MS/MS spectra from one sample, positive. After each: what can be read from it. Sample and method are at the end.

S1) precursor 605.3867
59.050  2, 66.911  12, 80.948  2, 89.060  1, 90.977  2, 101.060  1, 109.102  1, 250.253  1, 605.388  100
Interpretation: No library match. No formula scored well. Fragments with one fitting formula: 109.102 C8H13+, 89.060 C4H9O2+, 59.050 C3H7O+. Elutes at 2682 s.

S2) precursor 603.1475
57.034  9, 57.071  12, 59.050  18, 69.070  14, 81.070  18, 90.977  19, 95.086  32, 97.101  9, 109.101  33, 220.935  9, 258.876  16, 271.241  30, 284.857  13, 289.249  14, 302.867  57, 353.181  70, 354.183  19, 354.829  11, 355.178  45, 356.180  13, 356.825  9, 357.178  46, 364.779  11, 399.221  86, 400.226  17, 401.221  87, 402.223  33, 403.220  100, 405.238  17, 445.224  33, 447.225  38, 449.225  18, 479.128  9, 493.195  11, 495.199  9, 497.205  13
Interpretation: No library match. No formula scored well. Fragments with one fitting formula: 109.101 C8H13+, 97.101 C7H13+, 95.086 C7H11+, 81.070 C6H9+, 69.070 C5H9+, 59.050 C3H7O+, 57.071 C4H9+, 57.034 C3H5O+. Elutes at 2687 s.

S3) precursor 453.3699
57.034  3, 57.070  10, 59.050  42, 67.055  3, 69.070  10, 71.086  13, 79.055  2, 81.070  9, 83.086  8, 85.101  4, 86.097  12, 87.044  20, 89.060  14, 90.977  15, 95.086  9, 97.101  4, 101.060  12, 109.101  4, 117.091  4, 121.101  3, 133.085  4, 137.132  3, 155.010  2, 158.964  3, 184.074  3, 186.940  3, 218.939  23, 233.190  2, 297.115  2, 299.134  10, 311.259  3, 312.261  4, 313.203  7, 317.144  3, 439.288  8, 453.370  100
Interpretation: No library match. No formula scored well. Fragments with one fitting formula: 137.132 C10H17+, 121.101 C9H13+, 117.091 C6H13O2+, 109.101 C8H13+, 97.101 C7H13+, 95.086 C7H11+, 89.060 C4H9O2+, 87.044 C4H7O2+, 86.097 C5H12N+, 85.101 C6H13+, 83.086 C6H11+, 81.070 C6H9+, 79.055 C6H7+, 71.086 C5H11+, 69.070 C5H9+, 67.055 C5H7+, 59.050 C3H7O+, 57.070 C4H9+, 57.034 C3H5O+. Commonly read as 89.060 (polyethylene glycol unit), though other structures fit. Elutes at 2688 s.

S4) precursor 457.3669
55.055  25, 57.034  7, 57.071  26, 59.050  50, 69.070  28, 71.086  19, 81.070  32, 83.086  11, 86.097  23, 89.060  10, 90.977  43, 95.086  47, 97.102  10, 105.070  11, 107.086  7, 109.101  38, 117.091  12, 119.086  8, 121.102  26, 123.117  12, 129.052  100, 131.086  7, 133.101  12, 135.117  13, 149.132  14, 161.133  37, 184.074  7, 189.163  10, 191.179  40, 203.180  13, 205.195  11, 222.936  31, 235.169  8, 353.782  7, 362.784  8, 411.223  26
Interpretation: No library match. No formula scored well. Fragments with one fitting formula: 161.133 C12H17+, 149.132 C11H17+, 135.117 C10H15+, 133.101 C10H13+, 131.086 C10H11+, 123.117 C9H15+, 121.102 C9H13+, 119.086 C9H11+, 117.091 C6H13O2+, 109.101 C8H13+, 107.086 C8H11+, 105.070 C8H9+, 97.102 C7H13+, 95.086 C7H11+, 89.060 C4H9O2+, 86.097 C5H12N+, 83.086 C6H11+, 81.070 C6H9+, 71.086 C5H11+, 69.070 C5H9+, 59.050 C3H7O+, 57.071 C4H9+, 57.034 C3H5O+, 55.055 C4H7+. Elutes at 2689 s.

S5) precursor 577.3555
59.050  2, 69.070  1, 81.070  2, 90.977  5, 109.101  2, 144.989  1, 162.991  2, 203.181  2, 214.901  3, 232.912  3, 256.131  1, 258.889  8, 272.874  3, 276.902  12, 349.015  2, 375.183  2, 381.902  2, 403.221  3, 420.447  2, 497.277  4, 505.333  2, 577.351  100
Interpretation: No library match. No formula scored well. Fragments with one fitting formula: 109.101 C8H13+, 81.070 C6H9+, 69.070 C5H9+, 59.050 C3H7O+. Elutes at 2689 s.

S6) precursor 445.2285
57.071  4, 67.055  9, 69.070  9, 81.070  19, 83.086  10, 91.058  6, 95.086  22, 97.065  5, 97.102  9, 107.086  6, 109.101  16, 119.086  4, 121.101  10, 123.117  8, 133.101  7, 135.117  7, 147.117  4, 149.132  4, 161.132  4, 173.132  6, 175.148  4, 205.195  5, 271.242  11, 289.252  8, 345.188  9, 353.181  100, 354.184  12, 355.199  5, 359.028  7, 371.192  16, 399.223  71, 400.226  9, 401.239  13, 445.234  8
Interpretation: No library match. No formula scored well. Precursor loses CO2 to 401.239, CH2O2 to 399.223. Fragments with one fitting formula: 173.132 C13H17+, 135.117 C10H15+, 133.101 C10H13+, 123.117 C9H15+, 121.101 C9H13+, 109.101 C8H13+, 107.086 C8H11+, 97.102 C7H13+, 97.065 C6H9O+, 95.086 C7H11+, 83.086 C6H11+, 81.070 C6H9+, 69.070 C5H9+, 67.055 C5H7+. Elutes at 2690 s.

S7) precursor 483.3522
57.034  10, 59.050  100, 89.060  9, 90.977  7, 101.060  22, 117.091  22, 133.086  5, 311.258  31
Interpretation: [M+H]+ of C24H50O9; probably PPG (8), CC(O)COC(C)COC(C)COC(C)COC(C)COC(C)COC(C)COC(C)CO or a near isomer. Class: Organooxygen compounds. Elutes at 2691 s.
Peak formulas, by exact mass: 133.086 C6H13O3+; 117.091 C6H13O2+; 101.060 C5H9O2+; 89.060 C4H9O2+; 59.050 C3H7O+; 57.034 C3H5O+
Structure candidates for C24H50O9 [M+H]+, most likely first: PPG (8), CC(O)COC(C)COC(C)COC(C)COC(C)COC(C)COC(C)COC(C)CO, p=0.23; CC(O)COC(C)COC(C)COC(C)COCC(C)OCC(C)OCC(C)OCC(C)O, p=0.13; other, p=0.64

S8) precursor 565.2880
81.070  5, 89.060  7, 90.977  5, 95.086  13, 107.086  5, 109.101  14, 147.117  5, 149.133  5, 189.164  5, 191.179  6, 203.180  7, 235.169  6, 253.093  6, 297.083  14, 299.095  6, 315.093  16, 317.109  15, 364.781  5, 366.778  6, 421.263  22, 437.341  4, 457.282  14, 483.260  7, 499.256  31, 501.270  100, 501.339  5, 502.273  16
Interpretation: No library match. No formula scored well. Fragments with one fitting formula: 147.117 C11H15+, 109.101 C8H13+, 95.086 C7H11+, 89.060 C4H9O2+. Elutes at 2692 s.

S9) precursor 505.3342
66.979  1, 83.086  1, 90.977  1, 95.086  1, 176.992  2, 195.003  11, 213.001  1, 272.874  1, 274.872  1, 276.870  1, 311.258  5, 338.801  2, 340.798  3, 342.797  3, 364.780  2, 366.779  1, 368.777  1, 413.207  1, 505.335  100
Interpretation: Tentative composition C24H50NaO9+. This ion alone may not settle the call. Elutes at 2693 s.

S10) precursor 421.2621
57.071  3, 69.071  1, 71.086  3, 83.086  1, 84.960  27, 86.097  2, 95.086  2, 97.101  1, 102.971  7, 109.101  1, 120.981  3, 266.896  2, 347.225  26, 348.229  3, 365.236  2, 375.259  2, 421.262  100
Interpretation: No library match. No formula scored well. Fragments with one fitting formula: 95.086 C7H11+, 86.097 C5H12N+, 71.086 C5H11+, 69.071 C5H9+, 57.071 C4H9+. Elutes at 2693 s.

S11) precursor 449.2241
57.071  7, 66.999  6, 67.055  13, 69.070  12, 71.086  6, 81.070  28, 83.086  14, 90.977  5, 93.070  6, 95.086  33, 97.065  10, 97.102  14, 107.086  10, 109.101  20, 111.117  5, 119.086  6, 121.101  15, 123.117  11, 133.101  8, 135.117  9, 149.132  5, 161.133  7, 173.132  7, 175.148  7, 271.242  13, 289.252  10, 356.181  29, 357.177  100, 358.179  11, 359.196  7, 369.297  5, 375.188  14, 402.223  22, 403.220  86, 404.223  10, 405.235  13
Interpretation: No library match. Tentative formulas, best first: C27H30FN2O3+ 0.08. Precursor loses CO2 to 405.235, CH2O2 to 403.220. Fragments with one fitting formula: 173.132 C13H17+, 161.133 C12H17+, 149.132 C11H17+, 135.117 C10H15+, 133.101 C10H13+, 123.117 C9H15+, 121.101 C9H13+, 119.086 C9H11+, 111.117 C8H15+, 109.101 C8H13+, 107.086 C8H11+, 97.102 C7H13+, 97.065 C6H9O+, 95.086 C7H11+, 93.070 C7H9+, 83.086 C6H11+, 81.070 C6H9+, 71.086 C5H11+, 69.070 C5H9+, 67.055 C5H7+. Elutes at 2693 s.

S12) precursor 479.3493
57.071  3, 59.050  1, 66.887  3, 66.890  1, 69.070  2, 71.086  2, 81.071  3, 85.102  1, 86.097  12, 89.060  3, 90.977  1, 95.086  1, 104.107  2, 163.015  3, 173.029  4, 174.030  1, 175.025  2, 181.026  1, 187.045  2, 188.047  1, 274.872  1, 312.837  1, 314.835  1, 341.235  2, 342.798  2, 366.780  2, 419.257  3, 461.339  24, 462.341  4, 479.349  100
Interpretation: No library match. Tentative formulas, best first: C27H47N2O5+ 0.25. Precursor loses H2O to 461.339. Fragments with one fitting formula: 104.107 C5H14NO+, 89.060 C4H9O2+, 86.097 C5H12N+, 81.071 C6H9+, 71.086 C5H11+, 69.070 C5H9+, 57.071 C4H9+. Elutes at 2697 s.

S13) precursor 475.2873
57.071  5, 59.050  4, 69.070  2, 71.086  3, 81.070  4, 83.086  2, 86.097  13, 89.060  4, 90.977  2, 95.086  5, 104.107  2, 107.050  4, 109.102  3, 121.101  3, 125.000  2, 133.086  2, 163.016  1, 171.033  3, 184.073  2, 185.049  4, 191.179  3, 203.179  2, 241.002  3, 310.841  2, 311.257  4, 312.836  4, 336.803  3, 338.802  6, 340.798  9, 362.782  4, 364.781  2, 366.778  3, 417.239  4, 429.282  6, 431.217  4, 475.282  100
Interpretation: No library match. No formula scored well. Precursor loses CH2O2 to 429.282. Fragments with one fitting formula: 121.101 C9H13+, 109.102 C8H13+, 107.050 C7H7O+, 104.107 C5H14NO+, 95.086 C7H11+, 89.060 C4H9O2+, 86.097 C5H12N+, 83.086 C6H11+, 81.070 C6H9+, 71.086 C5H11+, 69.070 C5H9+, 59.050 C3H7O+, 57.071 C4H9+. Commonly read as 89.060 (polyethylene glycol unit), though other structures fit. Elutes at 2700 s.

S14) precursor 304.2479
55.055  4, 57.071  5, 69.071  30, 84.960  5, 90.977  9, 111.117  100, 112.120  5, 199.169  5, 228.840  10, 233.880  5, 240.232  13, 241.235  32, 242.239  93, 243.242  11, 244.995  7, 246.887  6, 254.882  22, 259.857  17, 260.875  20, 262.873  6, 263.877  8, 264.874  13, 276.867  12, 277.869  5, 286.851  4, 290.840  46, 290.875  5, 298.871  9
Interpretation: [M+NH4]+ of C16H30O4; best candidate, uncertain: 2,2,4-Trimethyl-1,3-pentadienol diisobutyrate, CC(C)C(=O)OCC(C)(C)C(OC(=O)C(C)C)C(C)C. Much of the strong signal is not assigned to this ion. Elutes at 2701 s.

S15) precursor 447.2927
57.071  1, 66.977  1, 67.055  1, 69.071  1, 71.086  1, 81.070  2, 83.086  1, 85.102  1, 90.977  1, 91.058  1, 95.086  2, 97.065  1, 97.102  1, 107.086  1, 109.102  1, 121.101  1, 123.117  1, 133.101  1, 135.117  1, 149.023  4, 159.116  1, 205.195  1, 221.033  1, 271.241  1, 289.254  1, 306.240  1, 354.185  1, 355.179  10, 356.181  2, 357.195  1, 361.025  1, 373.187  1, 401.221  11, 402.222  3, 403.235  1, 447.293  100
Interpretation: Composition C21H44NaO8+; not identified further. This ion alone may not settle the call. Elutes at 2704 s.

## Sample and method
Source: Bathymodiolus azoricus
Instrument: Q Exactive
Preparation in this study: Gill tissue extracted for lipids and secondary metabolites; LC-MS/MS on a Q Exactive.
Material: gill tissue
Dataset: Bathymodiolus comp
Repository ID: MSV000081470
